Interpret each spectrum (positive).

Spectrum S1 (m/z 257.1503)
strong, over 25%: 111.0806 [C7H11O+ (C5H10N2O3 lost)], 130.0502 [C5H8NO3+ (C7H13NO lost)], 147.0766 [C5H11N2O3+ (C7H10O lost)], 129.0660 [C5H9N2O2+ (C7H12O2 lost)], 194.0191, 84.0447 [C4H6NO+ (C8H15NO3 lost)]
medium, 5 to 25%: 62.9822, 83.0858 [C6H11+ (C6H10N2O4 lost)], 128.1072 [C7H14NO+ (C5H7NO3 lost)], 101.0711 [C4H9N2O+ (C8H12O3 lost)]
Likely formula C12H20N2O4 ([M+H]+, ion C12H21N2O4+). Eluted at 1.3 min.
Chance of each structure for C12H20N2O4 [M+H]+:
  17% N(2)-[(2E)-3-methylhex-2-enoyl]-glutamine, CCCC(C)=CC(=O)NC(CCC(N)=O)C(=O)O
  6% 5-amino-2-(hept-2-enoylamino)-5-oxopentanoic acid, CCCCC=CC(=O)NC(CCC(N)=O)C(=O)O (in silico)
  77% something else

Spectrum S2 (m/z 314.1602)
strong, over 25%: 85.0287 [C4H5O2+], 314.1602 [precursor]
medium, 5 to 25%: 209.0812 [C11H13O4+ (C4H11NO2 lost)], 107.0493 [C7H7O+], 135.0443 [C8H7O2+ (C7H17NO4 lost)], 255.0867 [C12H15O6+ (C3H9N lost)], 60.0814 [C3H10N+], 153.0551 [C8H9O3+ (C7H15NO3 lost)], 181.0726, 79.0546 [C6H7+]
Likely formula C15H23NO6 ([M+H]+, ion C15H24NO6+). Eluted at 1.5 min.

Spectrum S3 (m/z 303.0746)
strong, over 25%: 85.0287 [C4H5O2+], 303.0740 [precursor], 95.0856 [C7H11+]
medium, 5 to 25%: 81.0702 [C6H9+], 123.0806 [C8H11O+ (C5H5KN2O3 lost)], 84.0810 [C5H10N+], 60.0814 [C3H10N+], 229.0741 [C11H14KN2O+ (C2H2O3 lost)], 141.0912 [C8H13O2+ (C5H3KN2O2 lost)], 225.1128
[M+K]+ of C13H16N2O4, probably Phenylacetylglutamine, NC(=O)CCC(NC(=O)Cc1ccccc1)C(=O)O. Another ion of the same compound would help confirm this. Eluted at 1.5 min.

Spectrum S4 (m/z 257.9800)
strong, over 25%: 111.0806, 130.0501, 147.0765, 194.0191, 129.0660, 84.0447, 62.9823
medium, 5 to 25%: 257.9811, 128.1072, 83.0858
No confident match or formula. Eluted at 1.3 min.

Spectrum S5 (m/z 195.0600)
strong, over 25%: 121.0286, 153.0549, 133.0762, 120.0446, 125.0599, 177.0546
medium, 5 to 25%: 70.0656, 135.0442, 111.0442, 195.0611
Fragments with one fitting formula: 133.0762 C8H9N2+, 70.0656 C4H8N+. Often a marker: 70.0656 (proline immonium); isomers are possible. Eluted at 1.2 min.

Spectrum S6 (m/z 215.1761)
strong, over 25%: 180.1387 [C11H18NO+ (H2O + NH3 lost)], 215.1760 [precursor], 151.0757, 197.1651 [C11H21N2O+ (H2O lost)], 155.0706, 134.0604, 137.0600
medium, 5 to 25%: 95.0857 [C7H11+ (C4H12N2O2 lost)], 152.1438 [C10H18N+ (CH5NO2 lost)], 72.0813 [C4H10N+ (C7H13NO2 lost)]
Likely formula C11H22N2O2 ([M+H]+, ion C11H23N2O2+). Eluted at 1.3 min.

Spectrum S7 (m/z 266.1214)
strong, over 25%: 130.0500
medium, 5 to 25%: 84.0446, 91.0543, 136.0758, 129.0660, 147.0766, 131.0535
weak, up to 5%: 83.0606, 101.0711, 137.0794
[M+H]+ of C13H16N2O4, probably Phenylacetylglutamine, NC(=O)CCC(NC(=O)Cc1ccccc1)C(=O)O. Class: Carboxylic acids and derivatives. The selected precursor is its M+1 isotope peak. Eluted at 1.6 min.

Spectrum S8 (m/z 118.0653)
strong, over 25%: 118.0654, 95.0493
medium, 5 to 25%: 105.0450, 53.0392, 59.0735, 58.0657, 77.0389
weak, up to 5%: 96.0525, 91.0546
Ion formula probably C8H8N+. Eluted at 1.5 min.

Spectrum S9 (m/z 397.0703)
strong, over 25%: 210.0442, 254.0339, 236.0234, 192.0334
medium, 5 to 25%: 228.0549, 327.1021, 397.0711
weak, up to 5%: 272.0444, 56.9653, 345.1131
Formula candidates: C16H17N2O8S+, score 0.54. If right, neutral C16H16N2O8S, [M+H]+. Under C16H17N2O8S+: peaks explained: 254.0339 C7H12NO7S+, 236.0234 C7H10NO6S+, 210.0442 C6H12NO5S+, 192.0334 C6H10NO4S+. Eluted at 1.4 min.

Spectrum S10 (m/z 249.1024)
strong, over 25%: 249.1026 [precursor], 132.0446 [C8H6NO+ (C8H7N lost)]
medium, 5 to 25%: 146.0603 [C9H8NO+ (C7H5N lost)], 134.0603 [C8H8NO+ (C8H5N lost)], 118.0653 [C8H8N+ (C8H5NO lost)], 122.0272, 118.0323, 144.0481
weak, up to 5%: 204.0692, 76.0219
Likely formula C16H12N2O ([M+H]+, ion C16H13N2O+). Class: Indoles and derivatives. Eluted at 1.4 min.
Chance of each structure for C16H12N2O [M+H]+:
  33% 2-(1H-indol-3-yl)-1,2-dihydroindol-3-one, O=C1c2ccccc2NC1c1c[nH]c2ccccc12
  4% 3-(1H-indol-3-yl)-1,3-dihydroindol-2-one, OC1=Nc2ccccc2C1c1c[nH]c2ccccc12 (in silico)
  4% 2-(1H-indol-3-ylmethylideneamino)benzaldehyde, O=Cc1ccccc1N=Cc1c[nH]c2ccccc12
  59% something else

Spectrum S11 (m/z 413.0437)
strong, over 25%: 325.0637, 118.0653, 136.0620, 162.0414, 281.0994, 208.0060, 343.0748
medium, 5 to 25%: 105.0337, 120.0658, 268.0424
Fragments with one fitting formula: 120.0658 C4H10NO3+, 118.0653 C8H8N+. Eluted at 1.4 min.

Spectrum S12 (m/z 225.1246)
strong, over 25%: 151.0394 [C8H7O3+ (C3H10N2 lost)], 107.0493 [C7H7O+ (C4H10N2O2 lost)], 105.0338 [C7H5O+ (C4H12N2O2 lost)]
medium, 5 to 25%: 76.0397 [C2H6NO2+ (C9H11NO lost)], 225.1268, 136.0761 [C8H10NO+ (C3H7NO2 lost)], 161.0964, 85.0286 [C4H5O2+ (C7H12N2O lost)], 113.0599 [C6H9O2+ (C5H8N2O lost)], 164.1074 [C10H14NO+ (CH3NO2 lost)]
Ion formula probably C11H17N2O3+. A better scan would help confirm this. Eluted at 1.4 min.

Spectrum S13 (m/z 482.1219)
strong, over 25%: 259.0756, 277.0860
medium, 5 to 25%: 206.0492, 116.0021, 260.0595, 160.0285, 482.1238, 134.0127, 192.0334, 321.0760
Formula candidates: C21H25NO10P+, score 0.67. Under C21H25NO10P+: peaks explained: 321.0760 C19H13O5+, 277.0860 C18H13O3+, 259.0756 C18H11O2+. Eluted at 1.5 min.

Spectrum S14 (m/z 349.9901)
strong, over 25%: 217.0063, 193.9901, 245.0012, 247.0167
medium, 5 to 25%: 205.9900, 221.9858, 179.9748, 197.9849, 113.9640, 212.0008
Formula candidates: C13H8N3O5S2+, score 0.59. If right, neutral C13H7N3O5S2, [M+H]+. Under C13H8N3O5S2+: assigned ions: 247.0167 C11H7N2O3S+, 197.9849 C7H4NO4S+, 113.9640 C3NO2S+. Eluted at 1.3 min.

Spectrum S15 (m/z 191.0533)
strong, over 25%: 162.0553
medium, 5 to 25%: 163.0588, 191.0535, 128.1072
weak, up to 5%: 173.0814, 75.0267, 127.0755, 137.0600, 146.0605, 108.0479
[M+H]+ of C10H7NO3, probably Kynurenic acid, O=C(O)c1cc(=O)c2ccccc2[nH]1. The selected precursor is its M+1 isotope peak. Eluted at 1.2 min.

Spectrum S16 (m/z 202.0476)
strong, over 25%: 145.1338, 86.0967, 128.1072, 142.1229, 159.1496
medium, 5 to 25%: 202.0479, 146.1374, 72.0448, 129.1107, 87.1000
Ion formula probably C9H9NNaO3+. Another ion of the same compound would help confirm this. Some main peaks are unassigned, so the spectrum may be mixed. Eluted at 1.4 min.

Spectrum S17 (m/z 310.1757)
strong, over 25%: 130.0501 [C5H8NO3+ (C10H16N2O lost)]
medium, 5 to 25%: 265.1184 [C13H17N2O4+ (C2H7N lost)], 136.0759 [C8H10NO+ (C7H14N2O3 lost)], 129.0661 [C5H9N2O2+ (C10H15NO2 lost)], 147.0767 [C5H11N2O3+ (C10H13NO lost)], 84.0447 [C4H6NO+], 91.0544 [C7H7+], 248.0919
weak, up to 5%: 247.1079, 101.0711
Ion formula probably C15H24N3O4+. Class: Carboxylic acids and derivatives. Eluted at 1.5 min.

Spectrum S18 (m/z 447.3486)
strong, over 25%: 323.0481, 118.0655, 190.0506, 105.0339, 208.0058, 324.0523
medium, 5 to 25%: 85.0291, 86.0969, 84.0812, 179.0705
Fragments with one fitting formula: 118.0655 C8H8N+, 86.0969 C5H12N+, 85.0291 C4H5O2+, 84.0812 C5H10N+. Often a marker: 86.0969 (leucine or isoleucine immonium), 84.0812 (lysine or pipecolate immonium); isomers are possible. Eluted at 1.4 min.

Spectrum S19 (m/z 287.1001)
strong, over 25%: 287.1003 [precursor]
medium, 5 to 25%: 270.0738 [C13H13NNaO4+ (NH3 lost)], 123.0531 [C4H8N2NaO+ (C9H8O3 lost)], 130.0501 [C5H8NO3+ (C8H8NNaO lost)], 99.0807 [C6H11O+ (C7H5N2NaO3 lost)], 152.0321 [C5H7NNaO3+ (C8H9NO lost)], 151.0482 [C5H8N2NaO2+ (C8H8O2 lost)], 169.0587 [C5H10N2NaO3+ (C8H6O lost)]
weak, up to 5%: 147.0767 [C5H11N2O3+ (C8H5NaO lost)], 129.0660 [C5H9N2O2+ (C8H7NaO2 lost)]
Tentatively Phenylacetylglutamine, NC(=O)CCC(NC(=O)Cc1ccccc1)C(=O)O (C13H16N2O4, [M+Na]+). Class: Carboxylic acids and derivatives. Eluted at 1.5 min.
Chance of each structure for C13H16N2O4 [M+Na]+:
  65% Phenylacetylglutamine, NC(=O)CCC(NC(=O)Cc1ccccc1)C(=O)O
  35% something else

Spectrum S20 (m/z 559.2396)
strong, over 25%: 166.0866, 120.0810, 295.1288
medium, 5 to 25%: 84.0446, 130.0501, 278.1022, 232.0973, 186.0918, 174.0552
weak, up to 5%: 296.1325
Fragments with one fitting formula: 130.0501 C5H8NO3+, 120.0810 C8H10N+, 84.0446 C4H6NO+. Often a marker: 120.0810 (phenylalanine immonium); isomers are possible. Eluted at 1.6 min.

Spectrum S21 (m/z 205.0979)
strong, over 25%: 188.0710 [C11H10NO2+ (NH3 lost)], 186.1492, 146.0603 [C9H8NO+ (C2H5NO lost)], 205.0980 [precursor], 178.0502, 168.1386, 177.1027 [C10H13N2O+ (CO lost)], 132.0811 [C9H10N+ (C2H3NO2 lost)], 131.0494 [C9H7O+ (C2H6N2O lost)], 120.0810 [C8H10N+ (C3H3NO2 lost)]
Likely formula C11H12N2O2 ([M+H]+, ion C11H13N2O2+). Eluted at 1.5 min.
Chance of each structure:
  8% Tryptophan, NC(Cc1c[nH]c2ccccc12)C(=O)O as [M+H]+
  5% Glycyl-phenylalanine, NCC(=O)NC(Cc1ccccc1)C(=O)O as [M+H-H2O]+
  87% something else

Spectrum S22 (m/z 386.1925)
strong, over 25%: 210.1605 [C11H20N3O+ (C6H8O6 lost)], 95.0605 [C5H7N2+], 112.0871 [C5H10N3+]
medium, 5 to 25%: 192.1498 [C11H18N3+ (C6H10O7 lost)], 209.1149, 156.0422, 211.1639
weak, up to 5%: 210.1182, 151.0755, 386.1929 [precursor]
Likely formula C17H27N3O7 ([M+H]+, ion C17H28N3O7+). Class: Organooxygen compounds. Eluted at 1.4 min.
Chance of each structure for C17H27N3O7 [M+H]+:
  21% CCCCCC(=O)NCCc1cncn1C1OC(C(=O)O)C(O)C(O)C1O (in silico)
  79% something else

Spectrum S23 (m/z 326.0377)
strong, over 25%: 326.0379 [precursor], 308.0269 [C11H10N5O2S2+ (H2O lost)], 233.0369, 261.0317 [C10H7N5O2S+•], 150.0553 [C8H8NO2+ (C3H4N4OS2 lost)]
medium, 5 to 25%: 260.0238 [C10H6N5O2S+ (CH6OS lost)], 246.0446 [C10H8N5OS+ (CH4O2S lost)], 232.0291 [C9H6N5OS+ (C2H6O2S lost)], 295.0191 [C10H9N5O2S2+•], 279.9957 [C9H6N5O2S2+ (C2H6O lost)]
[M+H]+ of C11H11N5O3S2, probably Urothion, CSc1c(C(O)CO)sc2nc3nc(N)[nH]c(=O)c3nc12. Eluted at 1.5 min.
Chance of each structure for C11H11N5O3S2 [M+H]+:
  77% Urothion, CSc1c(C(O)CO)sc2nc3nc(N)[nH]c(=O)c3nc12
  23% something else

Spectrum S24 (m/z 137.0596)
strong, over 25%: 137.0599 [precursor], 91.0544 [C7H7+ (CH2O2 lost)], 109.0650 [C7H9O+ (CO lost)], 81.0702 [C6H9+ (C2O2 lost)], 120.0446
medium, 5 to 25%: 79.0546 [C6H7+ (C2H2O2 lost)], 119.0493 [C8H7O+ (H2O lost)], 67.0547 [C5H7+ (C3H2O2 lost)], 95.0856, 93.0701 [C7H9+ (CO2 lost)]
Likely formula C8H8O2 ([M+H]+, ion C8H9O2+). Eluted at 1.2 min.
Chance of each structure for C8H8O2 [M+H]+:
  5% 4-ethylcyclohexa-3,5-diene-1,2-dione, CCC1=CC(=O)C(=O)C=C1
  5% 3-ethylcyclohexa-3,5-diene-1,2-dione, CCC1=CC=CC(=O)C1=O
  4% 2,6-Dimethylbenzoquinone, CC1=CC(=O)C=C(C)C1=O
  86% something else

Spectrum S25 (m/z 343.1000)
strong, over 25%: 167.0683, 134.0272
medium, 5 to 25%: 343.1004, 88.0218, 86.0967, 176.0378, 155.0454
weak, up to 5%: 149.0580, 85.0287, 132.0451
Losses from the precursor: C6H8O6 to 167.0683. Fragments with one fitting formula: 155.0454 C6H7N2O3+, 86.0967 C5H12N+. Eluted at 1.4 min.

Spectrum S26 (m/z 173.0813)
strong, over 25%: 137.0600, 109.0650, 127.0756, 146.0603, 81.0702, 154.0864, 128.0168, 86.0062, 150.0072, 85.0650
Losses from the precursor: 2 H2O to 137.0600, CH2O2 to 127.0756, CH2O2 + H2O to 109.0650. Fragments with one fitting formula: 109.0650 C7H9O+, 85.0650 C5H9O+, 81.0702 C6H9+. Eluted at 1.3 min.

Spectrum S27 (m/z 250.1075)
strong, over 25%: 132.0446 [C8H6NO+ (C5H10O3 lost)], 250.1058 [precursor]
medium, 5 to 25%: 144.0481, 118.0322, 122.0272, 146.0602 [C9H8NO+ (C4H8O3 lost)], 137.0599 [C8H9O2+ (C5H7NO2 lost)], 133.0481, 204.0692, 76.0219
Ion formula C13H16NO4+; adduct and structure open. A better scan would help confirm this. Eluted at 1.2 min.

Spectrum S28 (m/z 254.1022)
strong, over 25%: 136.0760 [C8H10NO+ (C4H6O4 lost)], 208.0972 [C11H14NO3+ (CH2O2 lost)], 110.0715, 156.0772, 176.0710 [C10H10NO2+ (C2H6O3 lost)]
medium, 5 to 25%: 156.0425 [C7H8O4+•], 146.0604 [C9H8NO+ (C3H8O4 lost)], 254.1028 [precursor], 166.0868 [C9H12NO2+ (C3H4O3 lost)], 218.0820 [C12H12NO3+ (2 H2O lost)]
Likely formula C12H15NO5 ([M+H]+, ion C12H16NO5+). A better scan would help confirm this. Eluted at 1.3 min.

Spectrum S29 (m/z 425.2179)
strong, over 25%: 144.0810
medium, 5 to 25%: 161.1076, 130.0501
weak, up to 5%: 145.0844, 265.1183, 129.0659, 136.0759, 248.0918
Ion formula probably C20H34NaO8+. A better scan would help confirm this. Some main peaks are unassigned, so the spectrum may be mixed. Eluted at 1.6 min.

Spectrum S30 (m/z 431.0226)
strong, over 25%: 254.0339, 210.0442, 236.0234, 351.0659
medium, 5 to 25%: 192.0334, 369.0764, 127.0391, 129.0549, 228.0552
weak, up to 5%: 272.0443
Formula candidates: C15H15N2O9S2+, score 0.20. Losses from the precursor: SO3 to 351.0659. Eluted at 1.4 min.

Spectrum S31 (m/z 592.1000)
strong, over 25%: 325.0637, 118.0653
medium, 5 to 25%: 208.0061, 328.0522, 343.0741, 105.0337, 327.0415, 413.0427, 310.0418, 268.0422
Formula candidates: C22H26NO16S+, score 0.25. Fragments with one fitting formula: 118.0653 C8H8N+. Eluted at 1.5 min.

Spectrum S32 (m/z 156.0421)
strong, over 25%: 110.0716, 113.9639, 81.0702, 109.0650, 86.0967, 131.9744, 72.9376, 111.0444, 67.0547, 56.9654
Ion formula C8H7NNaO+; adduct and structure open. Another ion of the same compound would help confirm this. Some main peaks are unassigned, so the spectrum may be mixed. Eluted at 1.3 min.

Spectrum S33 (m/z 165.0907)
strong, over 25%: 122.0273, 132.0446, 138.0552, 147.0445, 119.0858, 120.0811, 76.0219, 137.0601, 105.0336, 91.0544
Losses from the precursor: C2H4 to 137.0601, CH2O2 to 119.0858. Fragments with one fitting formula: 120.0811 C8H10N+, 119.0858 C9H11+, 91.0544 C7H7+. Often a marker: 120.0811 (phenylalanine immonium), 91.0544 (benzyl or tropylium); isomers are possible. Eluted at 1.5 min.

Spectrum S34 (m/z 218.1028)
strong, over 25%: 72.0812 [C4H10N+ (C5H6O5 lost)], 154.0865 [C8H12NO2+ (CH2O2 + H2O lost)], 101.0235 [C4H5O3+ (C5H11NO2 lost)], 172.0971 [C8H14NO3+ (CH2O2 lost)]
medium, 5 to 25%: 118.0863 [C5H12NO2+ (C4H4O3 lost)], 200.0920 [C9H14NO4+ (H2O lost)], 100.0395 [C4H6NO2+ (C5H10O3 lost)], 154.1227, 172.1335, 158.1177
Tentatively 2-(3-carboxypropanoylamino)-3-methylbutanoic acid, CC(C)C(NC(=O)CCC(=O)O)C(=O)O (C9H15NO5, [M+H]+). Class: Carboxylic acids and derivatives. Eluted at 1.3 min.
Chance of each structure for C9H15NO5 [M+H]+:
  68% 2-(3-carboxypropanoylamino)-3-methylbutanoic acid, CC(C)C(NC(=O)CCC(=O)O)C(=O)O
  4% N-(3-carboxypropanoyl)-norvaline, CCCC(NC(=O)CCC(=O)O)C(=O)O
  28% something else

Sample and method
Species: Homo sapiens
MS platform: Q Exactive
Study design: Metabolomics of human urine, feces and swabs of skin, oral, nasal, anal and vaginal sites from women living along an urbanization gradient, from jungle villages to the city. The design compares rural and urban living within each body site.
Run details: extract: methanol; method: C18 positive ESI, Q Exactive; clinical group: healthy; material: urine
Project: Amerindians UrbanizationGradient
